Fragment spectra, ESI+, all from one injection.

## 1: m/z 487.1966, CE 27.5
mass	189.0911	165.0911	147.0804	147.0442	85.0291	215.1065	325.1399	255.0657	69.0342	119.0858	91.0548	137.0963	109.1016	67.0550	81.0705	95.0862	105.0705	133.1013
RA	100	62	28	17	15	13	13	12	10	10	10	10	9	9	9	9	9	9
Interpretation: Candidate ion formulas, none certain: C26H31O9+, score 0.74. Assuming C26H31O9+: assigned ions: 255.0657 C15H11O4+, 215.1065 C14H15O2+, 189.0911 C12H13O2+, 165.0911 C10H13O2+, 147.0804 C10H11O+, 147.0442 C9H7O2+, 137.0963 C9H13O+, 133.1013 C10H13+, 119.0858 C9H11+, 109.1016 C8H13+, 105.0705 C8H9+, 95.0862 C7H11+, 91.0548 C7H7+, 85.0291 C4H5O2+, 81.0705 C6H9+, 69.0342 C4H5O+, 67.0550 C5H7+. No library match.

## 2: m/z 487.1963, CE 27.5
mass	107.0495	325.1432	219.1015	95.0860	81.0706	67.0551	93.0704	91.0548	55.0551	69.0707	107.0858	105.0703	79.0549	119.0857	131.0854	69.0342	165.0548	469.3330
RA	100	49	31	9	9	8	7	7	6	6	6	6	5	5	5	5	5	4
ion	C7H7O+	C20H21O4+	C13H15O3+	C7H11+	C6H9+	C5H7+	C7H9+	C7H7+	C4H7+	C5H9+	C8H11+	C8H9+	C6H7+	C9H11+	C10H11+	C4H5O+	C9H9O3+	-
Interpretation: Ion C26H31O9+, likely [M+H]+ of C26H30O9; structure open.

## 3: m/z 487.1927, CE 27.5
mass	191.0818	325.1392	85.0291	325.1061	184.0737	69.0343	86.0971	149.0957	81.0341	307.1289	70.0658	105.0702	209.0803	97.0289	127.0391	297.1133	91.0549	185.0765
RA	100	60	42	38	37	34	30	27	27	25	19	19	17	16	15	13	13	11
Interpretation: Precursor loses C6H12O6 to 307.1289. Small ions: 127.0391 C6H7O3+, 105.0702 C8H9+, 97.0289 C5H5O2+, 86.0971 C5H12N+. No formula scored well. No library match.

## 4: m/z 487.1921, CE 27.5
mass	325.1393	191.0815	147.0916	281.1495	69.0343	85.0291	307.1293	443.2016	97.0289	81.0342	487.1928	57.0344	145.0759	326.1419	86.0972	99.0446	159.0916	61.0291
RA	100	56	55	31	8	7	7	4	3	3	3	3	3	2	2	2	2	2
ion	C15H21N2O6+	C10H11N2O2+	C9H11N2+	C14H21N2O4+	C4H5O+	C4H5O2+	C15H19N2O5+	-	-	-	precursor	-	-	-	-	-	-	-
Interpretation: Ion C21H31N2O11+, likely [M+H]+ of C21H30N2O11; structure open.

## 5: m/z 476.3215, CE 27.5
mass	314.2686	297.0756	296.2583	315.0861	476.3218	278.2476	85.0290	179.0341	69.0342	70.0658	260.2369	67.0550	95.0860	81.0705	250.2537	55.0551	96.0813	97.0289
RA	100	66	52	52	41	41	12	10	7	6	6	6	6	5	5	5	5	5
ion	C18H36NO3+	-	C18H34NO2+	-	precursor	C18H32NO+	C4H5O2+	C9H7O4+	C4H5O+	C4H8N+	C18H30N+	C5H7+	C7H11+	C6H9+	C17H32N+	C4H7+	C6H10N+	C5H5O2+
Interpretation: Ion C24H46NO8+, likely [M+H]+ of C24H45NO8; structure open.

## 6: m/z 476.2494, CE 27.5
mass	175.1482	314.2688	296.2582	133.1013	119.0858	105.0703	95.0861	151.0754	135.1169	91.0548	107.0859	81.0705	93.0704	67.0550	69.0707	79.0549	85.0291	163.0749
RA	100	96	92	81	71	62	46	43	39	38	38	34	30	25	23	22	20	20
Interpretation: Candidate ion formulas, none certain: C22H38NO10+, score 0.67. The first would be C22H34O10 as [M+NH4]+. Assuming C22H38NO10+: fragment formulas: 314.2688 C18H36NO3+, 296.2582 C18H34NO2+, 175.1482 C13H19+, 163.0749 C10H11O2+, 151.0754 C9H11O2+, 135.1169 C10H15+, 133.1013 C10H13+, 119.0858 C9H11+, 107.0859 C8H11+, 105.0703 C8H9+, 95.0861 C7H11+, 93.0704 C7H9+, 91.0548 C7H7+, 85.0291 C4H5O2+, 81.0705 C6H9+, 79.0549 C6H7+, 69.0707 C5H9+, 67.0550 C5H7+. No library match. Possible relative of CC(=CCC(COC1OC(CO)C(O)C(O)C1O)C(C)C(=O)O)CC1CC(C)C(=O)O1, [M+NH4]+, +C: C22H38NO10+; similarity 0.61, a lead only.

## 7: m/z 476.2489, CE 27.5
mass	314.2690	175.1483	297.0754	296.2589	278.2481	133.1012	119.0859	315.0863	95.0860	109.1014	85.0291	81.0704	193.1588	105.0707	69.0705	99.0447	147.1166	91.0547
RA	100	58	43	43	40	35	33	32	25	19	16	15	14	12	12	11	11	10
ion	C18H36NO3+	C13H19+	-	C18H34NO2+	C18H32NO+	C10H13+	C9H11+	-	C7H11+	C8H13+	C4H5O2+	C6H9+	C13H21O+	C8H9+	C5H9+	C5H7O2+	C11H15+	C7H7+
Interpretation: Tentative composition C22H38NO10+.

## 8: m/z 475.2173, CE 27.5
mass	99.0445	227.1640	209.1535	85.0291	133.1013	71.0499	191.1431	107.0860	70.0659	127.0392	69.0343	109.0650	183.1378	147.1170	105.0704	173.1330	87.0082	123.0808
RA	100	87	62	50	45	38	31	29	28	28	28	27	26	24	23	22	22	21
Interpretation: Small ions: 173.1330 C13H17+, 147.1170 C11H15+, 133.1013 C10H13+, 127.0392 C6H7O3+, 123.0808 C8H11O+, 109.0650 C7H9O+, 107.0860 C8H11+, 105.0704 C8H9+, 99.0445 C5H7O2+, 87.0082 C3H3O3+. No formula scored well. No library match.

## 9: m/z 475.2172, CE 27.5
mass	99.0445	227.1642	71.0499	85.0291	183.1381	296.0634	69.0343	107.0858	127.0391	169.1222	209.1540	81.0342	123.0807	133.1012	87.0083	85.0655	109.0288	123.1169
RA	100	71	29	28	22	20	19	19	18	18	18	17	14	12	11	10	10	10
ion	C5H7O2+	C13H23O3+	C4H7O+	C4H5O2+	C11H19O2+	-	C4H5O+	C8H11+	C6H7O3+	C10H17O2+	C13H21O2+	C5H5O+	C8H11O+	C10H13+	C3H3O3+	C5H9O+	C6H5O2+	C9H15+
Interpretation: Ion C22H35O11+, likely [M+H]+ of C22H34O11; structure open.

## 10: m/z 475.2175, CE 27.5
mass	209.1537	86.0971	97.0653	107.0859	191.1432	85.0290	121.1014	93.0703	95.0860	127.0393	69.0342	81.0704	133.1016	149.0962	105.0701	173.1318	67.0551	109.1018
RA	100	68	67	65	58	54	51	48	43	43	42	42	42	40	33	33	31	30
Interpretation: Small ions: 149.0962 C10H13O+, 133.1016 C10H13+, 127.0393 C6H7O3+, 121.1014 C9H13+, 109.1018 C8H13+, 107.0859 C8H11+, 105.0701 C8H9+, 97.0653 C6H9O+, 95.0860 C7H11+, 93.0703 C7H9+, 85.0290 C4H5O2+, 81.0704 C6H9+. No formula scored well. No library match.

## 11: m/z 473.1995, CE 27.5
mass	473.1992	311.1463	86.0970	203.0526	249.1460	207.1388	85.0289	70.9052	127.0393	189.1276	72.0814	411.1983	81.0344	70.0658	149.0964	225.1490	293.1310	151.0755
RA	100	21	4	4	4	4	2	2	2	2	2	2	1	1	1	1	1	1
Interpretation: Precursor loses C6H10O5 to 311.1463. Small ions: 151.0755 C9H11O2+, 149.0964 C10H13O+, 127.0393 C6H7O3+, 86.0970 C5H12N+, 85.0289 C4H5O2+. Possible markers: 86.0970 (leucine or isoleucine immonium). No formula scored well. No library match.

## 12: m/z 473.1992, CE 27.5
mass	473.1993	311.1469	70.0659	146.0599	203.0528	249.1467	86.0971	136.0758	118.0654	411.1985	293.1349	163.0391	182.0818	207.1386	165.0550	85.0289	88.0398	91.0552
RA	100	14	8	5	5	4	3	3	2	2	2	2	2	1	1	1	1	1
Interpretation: Precursor loses C6H10O5 to 311.1469. Small ions: 146.0599 C9H8NO+, 136.0758 C8H10NO+, 118.0654 C8H8N+, 88.0398 C3H6NO2+, 86.0971 C5H12N+, 85.0289 C4H5O2+. Possible markers: 136.0758 (tyrosine immonium), 86.0971 (leucine or isoleucine immonium). No formula scored well. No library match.

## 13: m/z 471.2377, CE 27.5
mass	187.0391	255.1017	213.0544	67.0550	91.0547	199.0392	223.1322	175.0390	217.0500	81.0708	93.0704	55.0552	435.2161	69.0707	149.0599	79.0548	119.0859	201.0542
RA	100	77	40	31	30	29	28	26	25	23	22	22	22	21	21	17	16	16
ion	C11H7O3+	C16H15O3+	C13H9O3+	C5H7+	C7H7+	C12H7O3+	-	C10H7O3+	C12H9O4+	C6H9+	C7H9+	C4H7+	C27H31O5+	C5H9+	C9H9O2+	C6H7+	C9H11+	C12H9O3+
Interpretation: Tentative composition C27H35O7+.

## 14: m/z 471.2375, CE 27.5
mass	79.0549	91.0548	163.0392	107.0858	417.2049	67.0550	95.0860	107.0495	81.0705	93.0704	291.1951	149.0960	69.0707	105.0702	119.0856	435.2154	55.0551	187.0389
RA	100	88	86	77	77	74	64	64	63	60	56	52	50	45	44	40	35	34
ion	C6H7+	C7H7+	C9H7O3+	C8H11+	-	C5H7+	C7H11+	C7H7O+	C6H9+	C7H9+	C18H27O3+	C10H13O+	C5H9+	C8H9+	C9H11+	-	C4H7+	C11H7O3+
Interpretation: Tentative composition C27H35O7+.

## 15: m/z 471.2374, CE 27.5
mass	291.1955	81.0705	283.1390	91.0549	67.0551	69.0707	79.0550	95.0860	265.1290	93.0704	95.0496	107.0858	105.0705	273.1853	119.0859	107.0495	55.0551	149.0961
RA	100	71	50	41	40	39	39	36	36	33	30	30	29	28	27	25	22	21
ion	C18H27O3+	C6H9+	-	C7H7+	C5H7+	C5H9+	C6H7+	C7H11+	C11H21O7+	C7H9+	C6H7O+	C8H11+	C8H9+	C18H25O2+	C9H11+	C7H7O+	C4H7+	C10H13O+
Interpretation: Tentative composition C27H35O7+.

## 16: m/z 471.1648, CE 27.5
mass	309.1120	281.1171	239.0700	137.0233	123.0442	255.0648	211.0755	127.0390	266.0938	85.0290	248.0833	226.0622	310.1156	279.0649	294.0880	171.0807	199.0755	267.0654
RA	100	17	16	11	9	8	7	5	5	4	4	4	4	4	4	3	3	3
ion	C19H17O4+	C18H17O3+	C15H11O3+	C7H5O3+	C7H7O2+	C15H11O4+	C14H11O2+	C6H7O3+	-	C4H5O2+	-	-	-	-	-	-	-	-
Interpretation: Ion C25H27O9+, likely [M+H]+ of C25H26O9; structure open. Likely class: 2-arylbenzofuran flavonoids.

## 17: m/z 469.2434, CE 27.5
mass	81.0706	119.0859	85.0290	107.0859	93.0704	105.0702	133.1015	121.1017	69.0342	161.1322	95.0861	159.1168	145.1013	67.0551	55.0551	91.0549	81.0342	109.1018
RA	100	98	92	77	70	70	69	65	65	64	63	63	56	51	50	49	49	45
ion	C6H9+	C9H11+	C4H5O2+	C8H11+	C7H9+	C8H9+	C10H13+	C9H13+	C4H5O+	C12H17+	C7H11+	C12H15+	C11H13+	C5H7+	C4H7+	C7H7+	C5H5O+	C8H13+
Interpretation: Ion C24H37O9+, likely [M+H]+ of C24H36O9; structure open.

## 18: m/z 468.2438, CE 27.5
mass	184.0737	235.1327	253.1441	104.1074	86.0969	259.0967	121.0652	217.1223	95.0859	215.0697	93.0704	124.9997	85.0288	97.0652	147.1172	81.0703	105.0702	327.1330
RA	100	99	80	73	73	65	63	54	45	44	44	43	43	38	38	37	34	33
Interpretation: Small ions: 147.1172 C11H15+, 121.0652 C8H9O+, 105.0702 C8H9+, 104.1074 C5H14NO+, 97.0652 C6H9O+, 95.0859 C7H11+, 93.0704 C7H9+, 86.0969 C5H12N+, 85.0288 C4H5O2+, 81.0703 C6H9+. Possible markers: 104.1074 (choline). No formula scored well. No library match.

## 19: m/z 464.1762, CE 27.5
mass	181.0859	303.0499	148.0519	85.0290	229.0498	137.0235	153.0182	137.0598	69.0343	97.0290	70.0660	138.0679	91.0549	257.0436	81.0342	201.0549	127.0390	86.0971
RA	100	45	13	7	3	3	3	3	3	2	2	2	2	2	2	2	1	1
ion	C10H13O3+	-	C9H8O2+•	C4H5O2+	-	-	-	-	-	-	-	-	-	-	-	-	-	-
Interpretation: Tentative composition C19H30NO12+.

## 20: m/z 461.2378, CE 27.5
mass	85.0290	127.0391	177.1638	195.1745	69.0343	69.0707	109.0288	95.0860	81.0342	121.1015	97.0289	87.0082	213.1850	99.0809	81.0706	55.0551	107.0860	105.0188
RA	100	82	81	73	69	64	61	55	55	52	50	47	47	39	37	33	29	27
ion	C4H5O2+	C6H7O3+	C13H21+	C13H23O+	C4H5O+	C5H9+	C6H5O2+	C7H11+	C5H5O+	C9H13+	C5H5O2+	C3H3O3+	C13H25O2+	C6H11O+	C6H9+	C4H7+	C8H11+	C3H5O4+
Interpretation: Ion C22H37O10+, likely [M+H]+ of C22H36O10; structure open.

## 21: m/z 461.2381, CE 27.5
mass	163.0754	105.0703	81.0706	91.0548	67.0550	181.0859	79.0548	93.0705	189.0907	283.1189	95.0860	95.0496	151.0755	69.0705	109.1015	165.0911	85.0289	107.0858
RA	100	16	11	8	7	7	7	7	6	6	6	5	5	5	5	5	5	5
ion	C10H11O2+	C8H9+	C6H9+	C7H7+	C5H7+	C10H13O3+	C6H7+	C7H9+	C12H13O2+	C14H19O6+	C7H11+	C6H7O+	C9H11O2+	C5H9+	C8H13+	C10H13O2+	C4H5O2+	C8H11+
Interpretation: Tentative composition C22H37O10+.

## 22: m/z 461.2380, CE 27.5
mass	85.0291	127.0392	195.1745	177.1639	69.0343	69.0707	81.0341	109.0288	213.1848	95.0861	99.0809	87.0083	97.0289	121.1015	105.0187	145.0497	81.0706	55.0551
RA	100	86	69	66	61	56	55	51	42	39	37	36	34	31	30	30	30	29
ion	C4H5O2+	C6H7O3+	C13H23O+	C13H21+	C4H5O+	C5H9+	C5H5O+	C6H5O2+	C13H25O2+	C7H11+	C6H11O+	C3H3O3+	C5H5O2+	C9H13+	C3H5O4+	C6H9O4+	C6H9+	C4H7+
Interpretation: Ion C22H37O10+, likely [M+H]+ of C22H36O10; structure open.

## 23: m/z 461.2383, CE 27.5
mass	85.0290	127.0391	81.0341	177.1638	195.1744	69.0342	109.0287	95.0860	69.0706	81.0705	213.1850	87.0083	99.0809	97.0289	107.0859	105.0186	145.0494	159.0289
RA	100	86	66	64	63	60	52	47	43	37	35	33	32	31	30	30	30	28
ion	C4H5O2+	C6H7O3+	C5H5O+	C13H21+	C13H23O+	C4H5O+	C6H5O2+	C7H11+	C5H9+	C6H9+	C13H25O2+	C3H3O3+	C6H11O+	C5H5O2+	C8H11+	C3H5O4+	C6H9O4+	C6H7O5+
Interpretation: Ion C22H37O10+, likely [M+H]+ of C22H36O10; structure open.

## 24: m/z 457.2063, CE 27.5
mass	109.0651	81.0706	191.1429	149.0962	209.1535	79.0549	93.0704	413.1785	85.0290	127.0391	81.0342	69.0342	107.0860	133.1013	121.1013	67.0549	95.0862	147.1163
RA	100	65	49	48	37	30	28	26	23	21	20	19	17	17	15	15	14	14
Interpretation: Precursor loses C12H20O10 to 133.1013. Small ions: 149.0962 C10H13O+, 133.1013 C10H13+, 127.0391 C6H7O3+, 121.1013 C9H13+, 109.0651 C7H9O+, 107.0860 C8H11+, 93.0704 C7H9+, 85.0290 C4H5O2+. No formula scored well. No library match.

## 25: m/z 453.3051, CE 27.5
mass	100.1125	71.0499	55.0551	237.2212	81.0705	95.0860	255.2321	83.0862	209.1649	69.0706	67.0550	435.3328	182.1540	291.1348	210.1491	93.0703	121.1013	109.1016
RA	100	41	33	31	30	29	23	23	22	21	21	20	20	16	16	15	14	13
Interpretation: Small ions: 121.1013 C9H13+, 109.1016 C8H13+, 100.1125 C6H14N+, 95.0860 C7H11+, 93.0703 C7H9+. No formula scored well. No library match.

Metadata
Species named by the depositors: Morus alba
MS platform: Q Exactive
Dataset: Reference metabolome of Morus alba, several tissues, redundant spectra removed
